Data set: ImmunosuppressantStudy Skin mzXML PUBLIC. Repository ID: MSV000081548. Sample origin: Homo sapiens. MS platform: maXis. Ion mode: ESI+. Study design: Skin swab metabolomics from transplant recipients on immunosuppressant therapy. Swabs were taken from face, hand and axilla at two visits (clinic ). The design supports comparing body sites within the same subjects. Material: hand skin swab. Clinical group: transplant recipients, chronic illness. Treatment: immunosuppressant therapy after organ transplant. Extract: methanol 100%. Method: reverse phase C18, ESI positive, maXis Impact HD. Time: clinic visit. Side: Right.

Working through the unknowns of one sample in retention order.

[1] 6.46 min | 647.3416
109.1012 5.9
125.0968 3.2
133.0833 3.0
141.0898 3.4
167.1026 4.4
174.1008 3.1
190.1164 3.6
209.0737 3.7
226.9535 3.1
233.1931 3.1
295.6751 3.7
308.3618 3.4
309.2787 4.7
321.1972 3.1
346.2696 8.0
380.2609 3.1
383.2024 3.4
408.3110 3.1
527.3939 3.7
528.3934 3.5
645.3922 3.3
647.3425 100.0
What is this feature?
Fragments with one fitting formula: 125.0968 C8H13O+, 109.1012 C8H13+. No formula scored well. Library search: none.

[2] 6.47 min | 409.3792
91.0502 2.1
96.0891 3.7
100.0808 2.5
105.0907 2.1
128.1094 4.8
137.1330 4.0 <C10H17+>
151.0102 2.2
181.1228 3.1
195.1104 2.2
208.1331 2.3
227.1395 2.3
241.0594 2.1
244.0555 2.6
284.3446 2.4
309.2801 2.5
322.3091 21.3 <C21H40NO+>
323.3109 5.7
324.2559 2.2
324.3258 100.0 <C21H42NO+>
325.3291 16.8
325.3864 2.2
409.3810 4.2 <C25H49N2O2+ (precursor)>
What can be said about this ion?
Tentative composition C25H49N2O2+. Estimated probability 0.73.

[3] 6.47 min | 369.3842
95.0854 1.2
324.3263 100.0 <C21H42NO+>
325.3295 20.0
326.3322 2.5
369.3835 10.3 <C23H49N2O+ (precursor)>
Identity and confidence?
Likely Stearamidopropyl dimethylamine, CCCCCCCCCCCCCCCCCC(=O)NCCCN(C)C or a close isomer (C23H48N2O, [M+H]+). Likely class: Fatty Acyls. Estimated probability 0.80.
Chance of each structure for C23H48N2O [M+H]+: Stearamidopropyl dimethylamine, CCCCCCCCCCCCCCCCCC(=O)NCCCN(C)C: 0.80 | something else: 0.20

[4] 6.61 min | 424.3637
89.0606 13.1
109.1012 7.4 <C8H13+>
113.1273 7.2
114.0973 7.0
120.1050 6.2
133.0876 11.5
135.1072 7.4
141.0986 8.3
177.1756 8.0
180.1809 6.2
182.0435 7.4
193.1905 6.6
205.0222 7.8
212.1954 7.6
238.9926 7.4
309.2782 42.1 <C20H37O2+>
322.3110 100.0 <C21H40NO+>
323.3152 28.0
324.3252 66.8 <C21H42NO+>
325.3259 10.3
336.3253 6.6
338.3402 12.7
Which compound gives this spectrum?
Tentative composition C22H50NO6+. This scan alone may not settle the call. Estimated probability 0.73.

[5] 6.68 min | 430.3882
95.0861 1.9
97.0977 1.1
102.0917 1.2
107.0872 1.6
109.0671 1.5
109.1020 1.5
121.1024 1.0
137.1359 1.0
139.1081 1.1
145.1022 1.5
309.2787 19.3
310.2827 6.9
311.2943 100.0 <C20H39O2+>
312.2973 22.4
313.3011 1.8
324.3254 2.5
325.3294 4.4
326.3364 1.0
428.3815 1.4
430.3886 6.8
Best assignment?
[M]+ of C25H52NO4; a weak lead is bis(2-hydroxyethyl)-methyl-(2-octadecanoyloxyethyl)azanium, CCCCCCCCCCCCCCCCCC(=O)OCC[N+](C)(CCO)CCO or something close to it. This scan alone may not settle the call. Estimated probability 0.51.
Chance of each structure: bis(2-hydroxyethyl)-methyl-(2-octadecanoyloxyethyl)azanium, CCCCCCCCCCCCCCCCCC(=O)OCC[N+](C)(CCO)CCO as [M]+: 0.51 | 2-(2-prop-2-enoxyethoxy)ethyl octadecanoate, C=CCOCCOCCOC(=O)CCCCCCCCCCCCCCCCC as [M+NH4]+: 0.03 | 2-[2-[2-(methylamino)ethoxy]ethoxy]ethyl octadecanoate, CCCCCCCCCCCCCCCCCC(=O)OCCOCCOCCNC as [M+H]+: 0.03 | something else: 0.43

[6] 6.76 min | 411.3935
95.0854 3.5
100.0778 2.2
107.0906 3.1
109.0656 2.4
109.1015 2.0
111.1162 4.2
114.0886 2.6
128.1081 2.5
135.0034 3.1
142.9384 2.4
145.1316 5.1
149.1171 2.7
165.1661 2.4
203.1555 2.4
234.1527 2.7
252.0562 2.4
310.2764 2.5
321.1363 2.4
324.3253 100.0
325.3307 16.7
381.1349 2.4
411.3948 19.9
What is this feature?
Formula candidates: C25H51N2O2+ (42% of fragment height). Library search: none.

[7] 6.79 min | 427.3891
95.0859 1.5
97.1019 1.0
309.2782 5.7 <C20H37O2+>
310.2801 1.4
311.2938 29.7 <C20H39O2+>
322.3121 2.3
324.3261 100.0 <C21H42NO+>
325.3289 30.2
326.3307 3.8
Identity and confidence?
[M+H]+ of C25H50N2O3; a weak lead is carboxymethyl-dimethyl-[3-(octadecanoylamino)propyl]azanium, CCCCCCCCCCCCCCCCCC(=O)NCCC[N+](C)(C)CC(=O)[O-] or something close to it. Estimated probability 0.67.
Chance of each structure for C25H50N2O3 [M+H]+: carboxymethyl-dimethyl-[3-(octadecanoylamino)propyl]azanium, CCCCCCCCCCCCCCCCCC(=O)NCCC[N+](C)(C)CC(=O)[O-]: 0.67 | CC(C)CCCCCCCCCCCCCCC(=O)NCCC[N+](C)(C)CC(=O)[O-]: 0.06 | something else: 0.27

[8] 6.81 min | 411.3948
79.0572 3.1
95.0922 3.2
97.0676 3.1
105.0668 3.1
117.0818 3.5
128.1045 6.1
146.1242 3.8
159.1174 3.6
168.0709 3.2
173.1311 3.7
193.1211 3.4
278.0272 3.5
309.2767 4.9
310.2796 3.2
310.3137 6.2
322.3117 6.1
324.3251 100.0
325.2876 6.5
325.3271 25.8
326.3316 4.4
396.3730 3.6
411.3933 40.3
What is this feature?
Formula candidates: C25H51N2O2+ (35% of fragment height). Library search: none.

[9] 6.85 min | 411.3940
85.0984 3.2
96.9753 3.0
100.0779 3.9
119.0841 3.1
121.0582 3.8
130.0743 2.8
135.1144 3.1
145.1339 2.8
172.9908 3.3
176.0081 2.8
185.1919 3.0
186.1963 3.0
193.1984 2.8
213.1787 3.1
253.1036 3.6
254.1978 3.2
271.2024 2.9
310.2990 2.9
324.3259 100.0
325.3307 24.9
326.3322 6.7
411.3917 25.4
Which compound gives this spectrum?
Formula candidates: C25H51N2O2+ (32% of fragment height). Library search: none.

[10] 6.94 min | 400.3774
91.0539 8.5 <C7H7+>
101.0597 6.7 <C5H9O2+>
173.1010 8.3
181.1148 8.8
213.0546 9.0
239.2352 10.9
296.2951 78.3 <C19H38NO+>
297.2944 25.1
298.2991 5.9
311.2946 100.0 <C20H39O2+>
312.2974 41.3
313.2747 8.5 <C19H37O3+>
313.3123 7.0 <C20H41O2+>
336.3655 7.8
337.1768 8.3
338.3077 12.4 <C21H40NO2+>
400.3792 6.5 <C24H50NO3+ (precursor)>
What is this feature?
Tentative composition C24H50NO3+. Estimated probability 0.72.
Chance of each structure for C24H50NO3 [M]+: 2-hydroxyethyl-dimethyl-(2-octadecanoyloxyethyl)azanium, CCCCCCCCCCCCCCCCCC(=O)OCC[N+](C)(C)CCO: 0.30 | something else: 0.70

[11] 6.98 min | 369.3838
324.3262 100.0 <C21H42NO+>
325.3287 16.6
326.3322 2.4
369.3830 11.0 <C23H49N2O+ (precursor)>
Best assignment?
Likely Stearamidopropyl dimethylamine, CCCCCCCCCCCCCCCCCC(=O)NCCCN(C)C or a close isomer (C23H48N2O, [M+H]+). Likely class: Fatty Acyls. Estimated probability 0.80.
Chance of each structure for C23H48N2O [M+H]+: Stearamidopropyl dimethylamine, CCCCCCCCCCCCCCCCCC(=O)NCCCN(C)C: 0.80 | something else: 0.20

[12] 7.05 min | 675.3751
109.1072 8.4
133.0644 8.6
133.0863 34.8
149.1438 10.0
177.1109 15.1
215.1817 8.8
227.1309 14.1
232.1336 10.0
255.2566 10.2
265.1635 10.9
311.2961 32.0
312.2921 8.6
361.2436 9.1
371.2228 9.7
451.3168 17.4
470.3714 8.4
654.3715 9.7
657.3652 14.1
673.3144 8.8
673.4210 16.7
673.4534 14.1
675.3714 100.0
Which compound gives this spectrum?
Neutral losses: H2O to 657.3652. Fragments with one fitting formula: 133.0863 C6H13O3+. Possible markers: 133.0863 (polyethylene glycol unit). No formula scored well. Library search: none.

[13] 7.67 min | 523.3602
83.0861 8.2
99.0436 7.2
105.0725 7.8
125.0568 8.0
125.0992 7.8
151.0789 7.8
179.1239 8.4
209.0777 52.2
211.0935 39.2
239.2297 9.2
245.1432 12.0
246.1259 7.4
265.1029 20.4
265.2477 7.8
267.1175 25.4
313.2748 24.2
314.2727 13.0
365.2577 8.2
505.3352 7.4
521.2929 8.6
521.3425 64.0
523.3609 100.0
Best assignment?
Composition C28H52NaO7+; not identified further. This scan alone may not settle the call.

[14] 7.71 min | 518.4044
90.0628 7.6
97.1019 21.7 <C7H13+>
107.0858 10.4 <C8H11+>
109.1029 6.0
125.0966 38.6 <C8H13O+>
135.0804 10.8 <C9H11O+>
143.1077 7.8 <C8H15O2+>
151.1464 8.6
153.0905 5.8 <C9H13O2+>
171.1014 21.1 <C9H15O3+>
189.1123 34.4 <C9H17O4+>
190.1134 9.1
227.1281 100.0 <C12H19O4+>
228.1284 25.6
239.2360 14.7 <C16H31O+>
245.1374 76.6 <C12H21O5+>
246.1369 15.5
313.2727 70.7 <C19H37O3+>
314.2775 20.8
315.2787 6.4
483.3693 46.3 <C28H51O6+>
484.3697 14.4
Annotation?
Tentative composition C28H56NO7+.

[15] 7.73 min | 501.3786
81.0707 8.2 <C6H9+>
93.0711 11.7
95.0819 10.9
97.1020 18.7 <C7H13+>
98.1063 10.7
107.0854 11.3 <C8H11+>
111.1175 8.8 <C8H15+>
125.0956 70.7 <C8H13O+>
135.0811 15.6 <C9H11O+>
140.0695 8.2
153.0898 26.1
171.1029 35.9
189.1131 48.5 <C9H17O4+>
227.1282 100.0 <C12H19O4+>
228.1320 16.2
239.2386 13.1 <C16H31O+>
245.1393 80.3 <C12H21O5+>
246.1396 10.9
313.2746 64.7 <C19H37O3+>
314.2747 20.9
483.3691 38.8 <C28H51O6+>
484.3762 8.4
Best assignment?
Tentative composition C28H53O7+.

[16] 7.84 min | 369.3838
64.0213 6.4
81.0709 6.4 <C6H9+>
95.0923 7.1
147.1203 5.9
148.9642 7.1
268.2614 15.0
269.2750 5.9
280.2935 6.6
309.0515 5.7
313.1506 5.7
324.3256 100.0 <C21H42NO+>
325.3326 21.6
326.3271 4.0
369.3804 8.2 <C23H49N2O+ (precursor)>
What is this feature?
Ion C23H49N2O+, likely [M+H]+ of C23H48N2O; structure open. This scan alone may not settle the call. Estimated probability 0.78.
Chance of each structure for C23H48N2O [M+H]+: Stearamidopropyl dimethylamine, CCCCCCCCCCCCCCCCCC(=O)NCCCN(C)C: 0.33 | N-[3-(dimethylamino)propyl]-16-methylheptadecanamide, CC(C)CCCCCCCCCCCCCCC(=O)NCCCN(C)C: 0.09 | something else: 0.58

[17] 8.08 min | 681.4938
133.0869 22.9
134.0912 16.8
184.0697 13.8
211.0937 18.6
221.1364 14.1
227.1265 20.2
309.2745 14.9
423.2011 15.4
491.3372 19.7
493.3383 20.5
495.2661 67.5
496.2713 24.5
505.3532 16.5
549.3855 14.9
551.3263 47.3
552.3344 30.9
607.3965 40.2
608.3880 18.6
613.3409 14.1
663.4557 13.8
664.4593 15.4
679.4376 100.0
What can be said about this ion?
Fragments with one fitting formula: 133.0869 C6H13O3+. Possible markers: 133.0869 (polyethylene glycol unit). No formula scored well. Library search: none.

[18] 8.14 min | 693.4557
109.0980 2.5
125.0976 3.6
171.1028 2.7
189.1086 3.2
211.0941 8.1 <C9H16NaO4+>
227.1304 4.1
228.1322 2.1
229.1317 2.7
237.1500 2.1 <C14H21O3+>
267.1532 2.3
283.2639 3.3 <C18H35O2+>
313.2737 2.4 <C19H37O3+>
397.2184 2.0 <C19H34NaO7+>
399.2204 2.2 <C17H35O10+>
437.2133 7.6 <C21H34NaO8+>
438.2145 3.7
483.3671 5.6
505.3498 18.6
506.3541 5.9
690.4922 2.5
691.4677 7.4
693.4551 100.0 <C37H66NaO10+ (precursor)>
Best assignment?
Tentative composition C37H66NaO10+.

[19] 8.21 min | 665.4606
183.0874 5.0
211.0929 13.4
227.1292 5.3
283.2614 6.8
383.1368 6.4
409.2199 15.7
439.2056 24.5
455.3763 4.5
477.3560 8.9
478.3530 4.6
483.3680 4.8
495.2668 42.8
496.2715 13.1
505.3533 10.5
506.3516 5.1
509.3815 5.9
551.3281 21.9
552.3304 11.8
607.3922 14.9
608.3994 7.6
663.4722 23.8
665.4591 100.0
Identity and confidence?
Composition C36H66NaO9+; not identified further. This scan alone may not settle the call.

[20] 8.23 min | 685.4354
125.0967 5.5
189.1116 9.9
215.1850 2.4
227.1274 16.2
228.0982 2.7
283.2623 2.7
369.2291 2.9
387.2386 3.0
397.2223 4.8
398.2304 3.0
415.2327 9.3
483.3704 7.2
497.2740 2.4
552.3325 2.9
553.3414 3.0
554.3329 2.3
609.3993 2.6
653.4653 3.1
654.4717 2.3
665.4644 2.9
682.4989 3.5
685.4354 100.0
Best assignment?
Composition C42H63NaO4P+; not identified further. This ion alone may not settle the call.

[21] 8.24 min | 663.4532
171.0156 7.5
240.2411 6.7
283.2636 7.3
309.2765 8.8
312.3014 7.2
313.2727 7.2
383.1430 14.1 <C22H24O4P+>
439.2032 35.2 <C26H32O4P+>
440.2076 12.4
475.3468 6.5
495.2655 100.0 <C30H40O4P+>
496.2148 7.0
496.2697 36.9
497.2711 10.7
551.3279 54.8 <C34H48O4P+>
552.3306 18.9
607.3900 41.7 <C38H56O4P+>
608.3922 10.7
609.3940 13.8
660.4612 8.2
661.4626 13.3
663.4614 18.7 <C42H64O4P+ (precursor)>
Which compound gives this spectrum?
Likely Tris(2,4-di-tert-butylphenyl)phosphate, CC(C)(C)c1ccc(OP(=O)(Oc2ccc(C(C)(C)C)cc2C(C)(C)C)Oc2ccc(C(C)(C)C)cc2C(C)(C)C)c(C(C)(C)C)c1 (C42H63O4P, [M+H]+). Likely class: Organic phosphoric acids and derivatives. Estimated probability 0.80.
Chance of each structure for C42H63O4P [M+H]+: Tris(2,4-di-tert-butylphenyl)phosphate, CC(C)(C)c1ccc(OP(=O)(Oc2ccc(C(C)(C)C)cc2C(C)(C)C)Oc2ccc(C(C)(C)C)cc2C(C)(C)C)c(C(C)(C)C)c1: 0.80 | something else: 0.20

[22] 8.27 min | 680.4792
283.2682 4.9
291.2266 4.6
309.2801 4.4
311.2939 5.5
383.1388 5.9 <C22H24O4P+>
413.2636 5.3
439.2063 27.5 <C26H32O4P+>
440.2147 5.9
495.2646 96.3 <C30H40O4P+>
496.2680 35.6
497.2731 4.5
551.3261 100.0 <C34H48O4P+>
552.3300 34.1
553.3375 9.4
607.3899 64.0 <C38H56O4P+>
608.3912 26.8
609.3931 7.4
647.4824 5.4
663.4534 36.7 <C42H64O4P+>
664.4571 19.3
677.4023 4.9
678.4936 6.0
What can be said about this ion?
Likely Tris(2,4-di-tert-butylphenyl)phosphate, CC(C)(C)c1ccc(OP(=O)(Oc2ccc(C(C)(C)C)cc2C(C)(C)C)Oc2ccc(C(C)(C)C)cc2C(C)(C)C)c(C(C)(C)C)c1 (C42H63O4P, [M+NH4]+). Likely class: Organic phosphoric acids and derivatives. Estimated probability 0.79.
Chance of each structure for C42H63O4P [M+NH4]+: Tris(2,4-di-tert-butylphenyl)phosphate, CC(C)(C)c1ccc(OP(=O)(Oc2ccc(C(C)(C)C)cc2C(C)(C)C)Oc2ccc(C(C)(C)C)cc2C(C)(C)C)c(C(C)(C)C)c1: 0.79 | something else: 0.21
